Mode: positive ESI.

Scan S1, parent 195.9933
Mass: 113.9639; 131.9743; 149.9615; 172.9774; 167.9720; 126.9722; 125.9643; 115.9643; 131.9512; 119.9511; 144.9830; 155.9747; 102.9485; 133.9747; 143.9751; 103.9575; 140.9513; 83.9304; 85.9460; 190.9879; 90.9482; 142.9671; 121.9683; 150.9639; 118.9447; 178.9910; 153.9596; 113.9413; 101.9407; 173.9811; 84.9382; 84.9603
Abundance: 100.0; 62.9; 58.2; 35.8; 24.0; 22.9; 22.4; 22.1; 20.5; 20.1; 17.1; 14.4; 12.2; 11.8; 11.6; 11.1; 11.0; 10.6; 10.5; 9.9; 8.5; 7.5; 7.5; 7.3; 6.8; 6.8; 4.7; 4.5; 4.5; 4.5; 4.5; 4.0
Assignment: Likely inorganic or metal-containing ion. Estimated probability 0.80. It comes off at 11.0 min.

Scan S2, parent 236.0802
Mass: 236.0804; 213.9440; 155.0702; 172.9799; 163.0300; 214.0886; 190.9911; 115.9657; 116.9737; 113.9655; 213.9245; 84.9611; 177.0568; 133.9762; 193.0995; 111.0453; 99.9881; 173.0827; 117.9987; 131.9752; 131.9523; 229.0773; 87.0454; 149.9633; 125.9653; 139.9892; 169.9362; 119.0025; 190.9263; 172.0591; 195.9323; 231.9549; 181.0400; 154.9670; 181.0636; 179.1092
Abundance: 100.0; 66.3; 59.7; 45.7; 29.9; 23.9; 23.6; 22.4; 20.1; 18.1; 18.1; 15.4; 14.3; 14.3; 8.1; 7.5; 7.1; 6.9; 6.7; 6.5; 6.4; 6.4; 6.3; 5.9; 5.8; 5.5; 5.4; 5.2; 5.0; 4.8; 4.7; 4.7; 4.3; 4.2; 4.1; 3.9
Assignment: Probably not a sample metabolite as such: calcium adduct ion, CaC7H18NO5+. Estimated probability 0.56. It comes off at 11.0 min.

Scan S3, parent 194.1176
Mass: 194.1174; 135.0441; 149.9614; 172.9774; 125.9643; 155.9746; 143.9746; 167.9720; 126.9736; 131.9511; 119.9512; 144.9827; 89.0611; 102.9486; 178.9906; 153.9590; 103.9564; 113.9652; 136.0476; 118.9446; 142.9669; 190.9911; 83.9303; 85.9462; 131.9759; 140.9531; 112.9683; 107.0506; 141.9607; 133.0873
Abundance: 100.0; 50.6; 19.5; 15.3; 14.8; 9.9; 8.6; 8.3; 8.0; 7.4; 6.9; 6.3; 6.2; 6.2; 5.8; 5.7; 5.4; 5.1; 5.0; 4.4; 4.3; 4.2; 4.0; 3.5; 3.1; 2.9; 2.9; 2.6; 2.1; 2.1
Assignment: Ion formula probably C11H16NO2+. It comes off at 11.0 min.

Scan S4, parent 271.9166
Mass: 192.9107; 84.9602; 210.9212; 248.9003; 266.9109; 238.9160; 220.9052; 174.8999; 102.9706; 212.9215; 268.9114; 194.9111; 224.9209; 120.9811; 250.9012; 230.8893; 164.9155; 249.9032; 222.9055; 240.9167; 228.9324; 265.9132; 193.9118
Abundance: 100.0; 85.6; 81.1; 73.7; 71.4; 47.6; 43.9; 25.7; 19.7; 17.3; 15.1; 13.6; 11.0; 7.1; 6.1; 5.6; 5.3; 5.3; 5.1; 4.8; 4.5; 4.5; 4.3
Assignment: Likely inorganic or metal-containing ion. Estimated probability 0.80. It comes off at 11.1 min.

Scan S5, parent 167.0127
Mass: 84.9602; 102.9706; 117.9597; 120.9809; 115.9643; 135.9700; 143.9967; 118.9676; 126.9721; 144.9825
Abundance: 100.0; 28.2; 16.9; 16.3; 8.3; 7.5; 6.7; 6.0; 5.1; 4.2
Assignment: Likely inorganic or metal-containing ion. Estimated probability 0.80. It comes off at 11.0 min.

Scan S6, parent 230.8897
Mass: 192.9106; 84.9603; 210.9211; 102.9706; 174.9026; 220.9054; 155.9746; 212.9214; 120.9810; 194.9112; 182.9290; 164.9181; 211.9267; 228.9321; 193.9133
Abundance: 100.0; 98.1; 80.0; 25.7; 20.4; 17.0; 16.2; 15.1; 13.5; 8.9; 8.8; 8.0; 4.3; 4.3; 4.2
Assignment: Likely inorganic or metal-containing ion. Estimated probability 0.80. It comes off at 11.1 min.

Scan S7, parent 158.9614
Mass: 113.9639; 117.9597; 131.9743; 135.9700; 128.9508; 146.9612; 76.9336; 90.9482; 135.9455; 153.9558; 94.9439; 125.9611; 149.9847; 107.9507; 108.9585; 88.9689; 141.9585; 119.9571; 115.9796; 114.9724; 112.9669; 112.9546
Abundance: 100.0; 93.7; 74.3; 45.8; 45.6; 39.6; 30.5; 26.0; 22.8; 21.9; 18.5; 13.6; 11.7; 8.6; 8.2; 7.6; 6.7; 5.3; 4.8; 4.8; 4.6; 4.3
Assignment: Likely inorganic or metal-containing ion. Estimated probability 0.80. It comes off at 11.1 min.

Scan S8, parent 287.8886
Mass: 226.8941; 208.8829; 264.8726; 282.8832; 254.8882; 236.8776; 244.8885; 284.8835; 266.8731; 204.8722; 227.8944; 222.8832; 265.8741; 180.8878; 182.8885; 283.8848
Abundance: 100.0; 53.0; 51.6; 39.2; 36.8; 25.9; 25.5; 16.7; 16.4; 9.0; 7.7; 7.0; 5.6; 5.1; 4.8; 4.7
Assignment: Likely inorganic or metal-containing ion. Estimated probability 0.80. It comes off at 11.0 min.

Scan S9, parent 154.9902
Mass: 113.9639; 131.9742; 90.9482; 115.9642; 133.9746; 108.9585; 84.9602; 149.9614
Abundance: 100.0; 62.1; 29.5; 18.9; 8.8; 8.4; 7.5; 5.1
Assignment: Likely inorganic or metal-containing ion. Estimated probability 0.80. It comes off at 11.1 min.

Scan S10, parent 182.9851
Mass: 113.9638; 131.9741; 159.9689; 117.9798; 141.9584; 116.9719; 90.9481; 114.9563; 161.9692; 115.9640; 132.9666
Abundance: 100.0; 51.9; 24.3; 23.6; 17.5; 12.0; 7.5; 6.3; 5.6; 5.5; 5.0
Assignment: Likely inorganic or metal-containing ion. Estimated probability 0.80. It comes off at 11.0 min.

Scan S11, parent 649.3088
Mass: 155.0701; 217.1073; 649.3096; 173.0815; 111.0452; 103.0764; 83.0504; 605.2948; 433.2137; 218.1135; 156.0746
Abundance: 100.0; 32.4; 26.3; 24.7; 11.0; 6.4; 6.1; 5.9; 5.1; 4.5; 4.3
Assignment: Ion formula probably C30H49O15+. Estimated probability 0.66. It comes off at 10.9 min.
Chance of each structure for C30H48O15 [M+H]+: O=C1CCCCC(=O)OCCOCCOC(=O)CCCCC(=O)OCCOCCOC(=O)CCCCC(=O)OCCOCCO1 (in silico) (22%); other (78%)
Annotated peaks: 83.0504 = C5H7O+; 103.0764 = C5H11O2+; 111.0452 = C6H7O2+; 173.0815 = C8H13O4+; 217.1073 = C10H17O5+; 433.2137 = C20H33O10+; 649.3096 = precursor

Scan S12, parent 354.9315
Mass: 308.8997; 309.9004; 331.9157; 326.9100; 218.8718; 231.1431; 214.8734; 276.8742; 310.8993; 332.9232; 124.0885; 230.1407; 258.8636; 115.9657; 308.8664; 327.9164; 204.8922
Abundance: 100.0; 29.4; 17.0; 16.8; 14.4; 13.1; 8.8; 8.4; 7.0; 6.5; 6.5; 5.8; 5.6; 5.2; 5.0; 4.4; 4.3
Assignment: Likely inorganic or metal-containing ion. Estimated probability 0.80. It comes off at 11.0 min.

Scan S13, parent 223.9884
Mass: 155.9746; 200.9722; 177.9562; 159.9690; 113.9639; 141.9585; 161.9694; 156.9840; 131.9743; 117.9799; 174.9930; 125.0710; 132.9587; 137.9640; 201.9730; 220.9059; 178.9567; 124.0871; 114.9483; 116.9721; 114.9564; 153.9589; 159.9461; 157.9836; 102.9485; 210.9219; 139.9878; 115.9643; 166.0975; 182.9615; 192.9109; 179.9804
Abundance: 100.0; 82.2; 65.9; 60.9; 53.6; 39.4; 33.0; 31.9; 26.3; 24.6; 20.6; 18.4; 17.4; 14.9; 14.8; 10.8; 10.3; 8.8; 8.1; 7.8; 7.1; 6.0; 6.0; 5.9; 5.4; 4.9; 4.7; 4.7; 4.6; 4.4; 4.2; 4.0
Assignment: Likely inorganic or metal-containing ion. Estimated probability 0.80. It comes off at 11.0 min.

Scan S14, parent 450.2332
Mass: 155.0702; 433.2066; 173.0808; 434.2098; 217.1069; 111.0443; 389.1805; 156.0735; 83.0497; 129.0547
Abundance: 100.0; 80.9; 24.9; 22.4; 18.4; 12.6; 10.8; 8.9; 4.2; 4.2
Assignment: [M+NH4]+ of C20H32O10, probably 1,4,7,14,17,20-hexaoxacyclohexacosane-8,13,21,26-tetrone, O=C1CCCCC(=O)OCCOCCOC(=O)CCCCC(=O)OCCOCCO1. Estimated probability 0.74. It comes off at 11.0 min.
Chance of each structure for C20H32O10 [M+NH4]+: 1,4,7,14,17,20-hexaoxacyclohexacosane-8,13,21,26-tetrone, O=C1CCCCC(=O)OCCOCCOC(=O)CCCCC(=O)OCCOCCO1 (74%); other (26%)
Annotated peaks: 83.0497 = C5H7O+; 111.0443 = C6H7O2+; 129.0547 = C6H9O3+; 173.0808 = C8H13O4+; 217.1069 = C10H17O5+; 389.1805 = C18H29O9+; 433.2066 = C20H33O10+

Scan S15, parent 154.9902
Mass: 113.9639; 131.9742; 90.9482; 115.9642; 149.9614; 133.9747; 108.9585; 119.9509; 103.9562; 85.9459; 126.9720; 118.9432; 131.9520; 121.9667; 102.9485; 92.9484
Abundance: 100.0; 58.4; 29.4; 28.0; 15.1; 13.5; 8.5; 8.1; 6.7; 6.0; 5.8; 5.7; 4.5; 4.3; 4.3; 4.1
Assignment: Likely inorganic or metal-containing ion. Estimated probability 0.80. It comes off at 11.0 min.

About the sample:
Source: Homo sapiens
MS platform: Q Exactive
Preparation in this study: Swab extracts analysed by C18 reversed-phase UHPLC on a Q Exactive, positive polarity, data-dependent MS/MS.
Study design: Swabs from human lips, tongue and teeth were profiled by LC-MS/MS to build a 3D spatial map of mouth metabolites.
Material: mouth swab
Method: C18 RP-UHPLC, Q Exactive, positive mode
Study: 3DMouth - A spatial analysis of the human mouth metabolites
